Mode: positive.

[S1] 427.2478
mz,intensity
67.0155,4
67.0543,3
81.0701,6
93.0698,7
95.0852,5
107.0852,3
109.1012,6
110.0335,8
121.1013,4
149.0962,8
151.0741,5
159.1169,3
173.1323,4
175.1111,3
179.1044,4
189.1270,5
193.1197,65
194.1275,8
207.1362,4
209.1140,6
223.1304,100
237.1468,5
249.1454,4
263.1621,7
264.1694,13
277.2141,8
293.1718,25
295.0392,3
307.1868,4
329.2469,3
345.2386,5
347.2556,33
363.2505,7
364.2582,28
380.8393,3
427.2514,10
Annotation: The ion is C26H35O5+. This scan alone may not settle the call. Some main peaks are unassigned, so the spectrum may be mixed. Eluted at 5.3 min.

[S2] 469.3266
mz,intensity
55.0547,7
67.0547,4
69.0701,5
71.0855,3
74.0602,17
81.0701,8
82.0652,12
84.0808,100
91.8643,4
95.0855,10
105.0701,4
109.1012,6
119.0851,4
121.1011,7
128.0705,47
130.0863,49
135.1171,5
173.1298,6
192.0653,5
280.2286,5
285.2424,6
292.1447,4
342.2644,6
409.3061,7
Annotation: Ranked ion formulas (unconfirmed): C25H45N2O6+, score 0.70. Under C25H45N2O6+: fragments: 409.3061 C23H41N2O4+, 342.2644 C19H36NO4+, 285.2424 C17H33O3+, 192.0653 C10H10NO3+, 135.1171 C10H15+, 130.0863 C6H12NO2+, 128.0705 C6H10NO2+, 121.1011 C9H13+, 119.0851 C9H11+, 109.1012 C8H13+, 95.0855 C7H11+, 84.0808 C5H10N+, 82.0652 C5H8N+, 81.0701 C6H9+, 74.0602 C3H8NO+, 69.0701 C5H9+, 55.0547 C4H7+. Eluted at 5.3 min.

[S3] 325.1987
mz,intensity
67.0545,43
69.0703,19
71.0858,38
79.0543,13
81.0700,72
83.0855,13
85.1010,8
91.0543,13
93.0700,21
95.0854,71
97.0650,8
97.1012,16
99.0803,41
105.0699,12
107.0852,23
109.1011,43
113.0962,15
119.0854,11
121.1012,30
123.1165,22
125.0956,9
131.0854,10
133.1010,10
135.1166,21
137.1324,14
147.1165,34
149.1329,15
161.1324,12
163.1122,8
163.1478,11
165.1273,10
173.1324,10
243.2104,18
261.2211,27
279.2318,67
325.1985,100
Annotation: Low-mass fragments fit 173.1324 C13H17+, 163.1478 C12H19+, 161.1324 C12H17+, 149.1329 C11H17+, 147.1165 C11H15+, 137.1324 C10H17+, 135.1166 C10H15+, 133.1010 C10H13+, 131.0854 C10H11+, 125.0956 C8H13O+, 123.1165 C9H15+, 121.1012 C9H13+, 119.0854 C9H11+, 113.0962 C7H13O+, 109.1011 C8H13+, 107.0852 C8H11+, 105.0699 C8H9+, 99.0803 C6H11O+, 97.1012 C7H13+, 97.0650 C6H9O+, 95.0854 C7H11+, 93.0700 C7H9+, 91.0543 C7H7+, 85.1010 C6H13+, 83.0855 C6H11+, 81.0700 C6H9+, 79.0543 C6H7+, 71.0858 C5H11+, 69.0703 C5H9+, 67.0545 C5H7+. Possible markers: 91.0543 (benzyl or tropylium). Eluted at 5.3 min.

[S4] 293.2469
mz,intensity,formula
55.0547,7,C4H7+
67.0546,66,C5H7+
69.0701,18,C5H9+
79.0543,14,C6H7+
81.0700,96,C6H9+
83.0855,14,C6H11+
91.0541,8,C7H7+
93.0698,28,C7H9+
95.0492,9,C6H7O+
95.0855,100,C7H11+
97.1010,11,C7H13+
105.0698,11,C8H9+
107.0855,21,C8H11+
109.1012,51,C8H13+
119.0854,9,C9H11+
121.1010,31,C9H13+
123.1165,19,C9H15+
131.0857,16,C10H11+
133.1012,17,C10H13+
135.1166,22,C10H15+
137.1322,11,C10H17+
145.1010,8,C11H13+
147.1167,16,C11H15+
149.0959,9,C10H13O+
149.1323,18,C11H17+
151.1117,17,C10H15O+
159.1168,10,C12H15+
161.1324,14,C12H17+
163.1118,11,C11H15O+
163.1480,8,C12H19+
173.1325,13,
175.1474,9,C13H19+
177.1273,10,C12H17O+
275.1998,10,
275.2364,12,C19H31O+ (loss of H2O)
293.2477,41,precursor
Annotation: A weak lead: FA 18:3 methyl ester, C19H32O2, [M+H]+. (p = 0.58). Eluted at 5.4 min.

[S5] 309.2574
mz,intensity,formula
67.0546,2,C5H7+
79.0543,2,
81.0699,7,C6H9+
83.0855,2,C6H11+
91.0542,2,C7H7+
93.0698,5,C7H9+
95.0854,6,C7H11+
105.0698,6,C8H9+
107.0854,9,C8H11+
109.1011,5,C8H13+
119.0854,6,C9H11+
121.1011,5,C9H13+
131.0851,3,C10H11+
133.1010,3,C10H13+
135.1165,2,C10H15+
143.0853,2,C11H11+
145.1011,47,C11H13+
147.1167,10,C11H15+
149.1324,21,C11H17+
157.1008,2,C12H13+
159.1167,7,C12H15+
161.1323,11,C12H17+
163.1481,2,C12H19+
171.1165,2,
173.1324,2,C13H17+
175.1479,4,C13H19+
185.1321,4,C14H17+
187.1478,2,C14H19+
199.1479,10,C15H19+
201.1635,13,C15H21+
203.1427,2,
213.1635,9,C16H21+ (loss of C7H12)
215.1793,15,C16H23+ (loss of C7H10)
227.1792,8,C17H23+ (loss of C6H10)
253.1947,2,C19H25+ (loss of C4H8)
309.2573,100,precursor
Annotation: Best ion formula, uncertain: C23H33+. The call may need more than this one scan. (p = 0.52). Eluted at 5.4 min.

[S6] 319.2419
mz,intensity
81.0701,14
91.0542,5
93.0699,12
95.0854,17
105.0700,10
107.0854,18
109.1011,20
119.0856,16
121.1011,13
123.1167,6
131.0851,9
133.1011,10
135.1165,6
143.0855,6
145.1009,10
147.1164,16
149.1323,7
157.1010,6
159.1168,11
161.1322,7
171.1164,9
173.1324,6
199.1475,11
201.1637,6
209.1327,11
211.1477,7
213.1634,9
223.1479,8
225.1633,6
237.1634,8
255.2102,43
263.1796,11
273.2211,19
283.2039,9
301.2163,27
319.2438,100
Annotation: Neutral losses: C4H8 to 263.1796. Low-mass fragments fit 173.1324 C13H17+, 171.1164 C13H15+, 161.1322 C12H17+, 159.1168 C12H15+, 157.1010 C12H13+, 149.1323 C11H17+, 147.1164 C11H15+, 145.1009 C11H13+, 143.0855 C11H11+, 135.1165 C10H15+, 133.1011 C10H13+, 131.0851 C10H11+, 123.1167 C9H15+, 121.1011 C9H13+, 119.0856 C9H11+, 109.1011 C8H13+, 107.0854 C8H11+, 105.0700 C8H9+, 95.0854 C7H11+, 93.0699 C7H9+, 91.0542 C7H7+, 81.0701 C6H9+. Eluted at 5.5 min.

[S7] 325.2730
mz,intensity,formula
57.0703,19,C4H9+
67.0545,57,C5H7+
69.0701,29,C5H9+
79.0543,18,C6H7+
81.0699,95,C6H9+
83.0855,19,C6H11+
85.1012,67,C6H13+
91.0541,15,C7H7+
93.0698,35,C7H9+
95.0854,100,C7H11+
97.1011,21,C7H13+
99.0803,13,C6H11O+
105.0698,15,C8H9+
107.0854,35,C8H11+
109.1011,50,C8H13+
113.0960,76,C7H13O+
119.0853,14,C9H11+
121.1010,54,C9H13+
123.1167,30,C9H15+
131.0853,14,C10H11+
133.1010,52,C10H13+
135.1165,22,C10H15+
139.1116,18,C9H15O+
145.1010,27,C11H13+
147.1166,66,C11H15+
149.0960,15,C10H13O+
149.1323,41,C11H17+
151.1114,13,C10H15O+
159.1168,17,C12H15+
161.1323,17,C12H17+
165.1271,13,C11H17O+
167.1429,17,C11H19O+
173.1322,15,C13H17+
243.2104,28,C18H27+ (loss of C2H10O3)
261.2209,48,C18H29O+ (loss of C2H8O2)
279.2315,100,C18H31O2+ (loss of C2H6O)
Annotation: Ion C20H37O3+, likely [M+H]+ of C20H36O3; structure open. (p = 0.85). Eluted at 5.5 min.

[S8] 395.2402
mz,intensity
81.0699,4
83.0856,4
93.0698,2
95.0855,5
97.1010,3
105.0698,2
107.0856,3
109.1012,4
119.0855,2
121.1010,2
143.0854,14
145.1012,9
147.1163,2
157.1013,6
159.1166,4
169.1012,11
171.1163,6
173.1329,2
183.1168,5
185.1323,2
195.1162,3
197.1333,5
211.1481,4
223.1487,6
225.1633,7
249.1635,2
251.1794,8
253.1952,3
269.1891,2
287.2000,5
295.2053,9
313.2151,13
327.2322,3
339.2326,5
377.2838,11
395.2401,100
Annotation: Low-mass fragments fit 173.1329 C13H17+, 171.1163 C13H15+, 169.1012 C13H13+, 159.1166 C12H15+, 157.1013 C12H13+, 147.1163 C11H15+, 145.1012 C11H13+, 143.0854 C11H11+, 121.1010 C9H13+, 119.0855 C9H11+, 109.1012 C8H13+, 107.0856 C8H11+, 105.0698 C8H9+, 97.1010 C7H13+, 95.0855 C7H11+, 93.0698 C7H9+, 83.0856 C6H11+, 81.0699 C6H9+. Eluted at 5.5 min.

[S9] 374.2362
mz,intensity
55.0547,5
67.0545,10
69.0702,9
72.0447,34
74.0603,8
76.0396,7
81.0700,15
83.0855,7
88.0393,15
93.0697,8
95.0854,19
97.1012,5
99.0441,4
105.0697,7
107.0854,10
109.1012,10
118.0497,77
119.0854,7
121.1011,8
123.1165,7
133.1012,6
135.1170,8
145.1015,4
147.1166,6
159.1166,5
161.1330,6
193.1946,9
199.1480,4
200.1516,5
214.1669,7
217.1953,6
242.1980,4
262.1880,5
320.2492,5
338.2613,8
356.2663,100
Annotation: Low-mass fragments fit 159.1166 C12H15+, 147.1166 C11H15+, 135.1170 C10H15+, 133.1012 C10H13+, 123.1165 C9H15+, 121.1011 C9H13+, 119.0854 C9H11+, 118.0497 C4H8NO3+, 109.1012 C8H13+, 107.0854 C8H11+, 105.0697 C8H9+, 97.1012 C7H13+, 95.0854 C7H11+, 93.0697 C7H9+, 88.0393 C3H6NO2+, 83.0855 C6H11+, 81.0700 C6H9+, 76.0396 C2H6NO2+, 74.0603 C3H8NO+, 72.0447 C3H6NO+, 69.0702 C5H9+, 67.0545 C5H7+. Eluted at 5.6 min.

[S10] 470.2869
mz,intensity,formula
57.0340,27,C3H5O+
57.0704,5,C4H9+
61.0288,4,C2H5O2+
62.0604,54,C2H8NO+
69.0703,5,C5H9+
71.0857,6,C5H11+
75.0443,4,
81.0698,6,C6H9+
83.0856,5,C6H11+
84.0808,40,C5H10N+
85.1013,4,
88.0393,26,C3H6NO2+
95.0854,6,C7H11+
97.1010,7,C7H13+
98.9840,25,H4O4P+
104.1067,6,C5H14NO+
106.0497,15,C3H8NO3+
109.1014,5,C8H13+
117.0545,100,C5H9O3+
155.0102,88,C3H8O5P+
173.0210,13,C3H10O6P+
184.0727,5,C5H15NO4P+
197.0207,46,C5H10O6P+
237.2207,15,C16H29O+
240.0625,9,C7H15NO6P+
280.2622,5,
285.2421,51,C17H33O3+
298.2396,5,
298.2747,5,C18H36NO2+
311.2572,4,C19H35O3+
329.2682,28,C19H37O4+
365.2087,6,C17H34O6P+
378.2694,5,
391.2227,20,
409.1712,5,
434.2679,5,
Annotation: Best ion formula, uncertain: C21H45NO8P+. This ion alone may not settle the call. (p = 0.73). Eluted at 5.6 min.

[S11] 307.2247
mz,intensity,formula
55.0547,6,C4H7+
67.0545,69,C5H7+
69.0701,12,C5H9+
79.0543,10,C6H7+
81.0700,100,C6H9+
83.0856,8,C6H11+
91.0542,6,C7H7+
93.0698,17,C7H9+
95.0854,85,C7H11+
105.0697,5,C8H9+
107.0855,15,C8H11+
109.1011,37,C8H13+
117.0698,7,C9H9+
119.0853,8,C9H11+
121.1011,15,C9H13+
123.1167,22,C9H15+
131.0853,15,C10H11+
133.1011,5,C10H13+
135.1166,14,C10H15+
137.1324,21,C10H17+
145.1011,11,C11H13+
147.1168,7,C11H15+
149.1324,11,C11H17+
151.1479,7,C11H19+
159.1166,25,C12H15+
161.1329,5,C12H17+
163.1115,7,C11H15O+
163.1478,9,C12H19+
173.1323,26,
177.1274,6,
177.1636,7,C13H21+
187.1476,5,C14H19+
201.1270,7,
243.2105,16,
261.2211,15,
307.2244,42,precursor
Annotation: Best ion formula, uncertain: C17H32NaO3+. This ion alone may not settle the call. (p = 0.85). Eluted at 5.6 min.

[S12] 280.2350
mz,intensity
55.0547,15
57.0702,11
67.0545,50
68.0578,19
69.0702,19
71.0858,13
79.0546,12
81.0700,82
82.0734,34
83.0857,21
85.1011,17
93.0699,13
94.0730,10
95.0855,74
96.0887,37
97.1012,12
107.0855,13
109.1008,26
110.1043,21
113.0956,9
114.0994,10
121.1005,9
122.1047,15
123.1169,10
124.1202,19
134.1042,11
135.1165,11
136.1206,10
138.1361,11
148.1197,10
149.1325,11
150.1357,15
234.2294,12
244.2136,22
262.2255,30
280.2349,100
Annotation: The ion is C18H31O2+. The selected precursor is its M+1 isotope peak. (p = 0.98). Eluted at 5.7 min.

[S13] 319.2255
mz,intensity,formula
67.0546,5,C5H7+
69.0701,8,C5H9+
79.0542,4,C6H7+
81.0700,11,C6H9+
83.0492,5,C5H7O+
91.0545,4,C7H7+
93.0698,12,C7H9+
95.0495,5,C6H7O+
95.0854,14,C7H11+
97.1014,4,C7H13+
105.0700,9,C8H9+
107.0856,7,C8H11+
109.1011,6,C8H13+
119.0854,12,C9H11+
121.1012,7,C9H13+
129.0699,6,C10H9+
131.0853,7,C10H11+
133.1011,11,C10H13+
135.0802,4,C9H11O+
135.1164,4,C10H15+
143.0854,5,C11H11+
145.1004,6,C11H13+
149.1326,8,C11H17+
157.1011,5,C12H13+
159.1167,4,C12H15+
161.0955,5,C11H13O+
171.1160,7,C13H15+
183.1011,4,C10H15O3+
189.1639,12,C14H21+
199.1115,4,
213.1647,6,
227.1791,4,C17H23+ (loss of C3H8O3)
255.1723,4,
273.1848,11,C18H25O2+ (loss of C2H6O)
301.2158,12,C20H29O2+ (loss of H2O)
319.2249,100,precursor
Annotation: Best ion formula, uncertain: C20H31O3+. This scan alone may not settle the call. (p = 0.82). Eluted at 5.7 min.
Ranked candidates for C20H32O4 [M+H-H2O]+: Prostaglandin A1, CCCCCC(O)C=CC1C=CC(=O)C1CCCCCCC(=O)O, p=0.43 | CCCCCC(O)C=CC1=C(CCCCCCC(=O)O)CCC1=O, p=0.14 | CCCCCC1C(=O)C=CC1C=CC(O)CCCCCCC(=O)O, p=0.04 | CCCCCC1=C(C=CC(O)CCCCCCC(=O)O)C(=O)CC1, p=0.04 | something else, p=0.35

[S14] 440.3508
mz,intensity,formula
57.0339,5,C3H5O+
57.0703,15,C4H9+
67.0545,3,
69.0701,7,C5H9+
71.0858,10,C5H11+
81.0700,8,C6H9+
83.0856,6,C6H11+
85.1012,7,C6H13+
95.0855,11,C7H11+
97.1012,4,C7H13+
109.1011,6,C8H13+
111.1168,4,
123.1166,4,C9H15+
137.1323,3,
243.2315,4,
268.2632,3,
299.2578,100,
440.3519,3,precursor
Annotation: Best ion formula, uncertain: C27H47NNaO2+. This ion alone may not settle the call. (p = 0.71). Eluted at 5.7 min.

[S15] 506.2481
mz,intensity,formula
57.0339,3,
57.0703,9,C4H9+
67.0545,2,
69.0701,5,C5H9+
71.0857,9,C5H11+
81.0703,6,C6H9+
83.0857,5,C6H11+
85.1012,5,C6H13+
95.0854,11,C7H11+
97.1012,4,
109.1011,5,C8H13+
110.0212,7,C3H5NNaO2+
111.1171,2,
120.9660,34,
123.1167,2,
137.1328,3,
161.9926,3,
176.9921,8,C3H7NaO5P+
189.9873,7,C3H6NNaO5P+
195.0026,17,C3H9NaO6P+
207.9978,58,C3H8NNaO6P+
282.0352,4,
299.2578,94,C18H35O3+
339.2498,8,C18H36NaO4+
361.1996,2,
379.2118,2,
401.2059,42,C18H35NaO6P+
419.2165,100,C18H37NaO7P+ (loss of C3H5NO2)
488.2374,4,C21H40NNaO8P+ (loss of H2O)
506.2474,40,precursor
Annotation: A weak lead: LPS 15:0, C21H42NO9P, [M+Na]+. (p = 0.67). Eluted at 5.7 min.

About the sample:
Source given for the study: environmental samples
Acquired on: Q Exactive
Method: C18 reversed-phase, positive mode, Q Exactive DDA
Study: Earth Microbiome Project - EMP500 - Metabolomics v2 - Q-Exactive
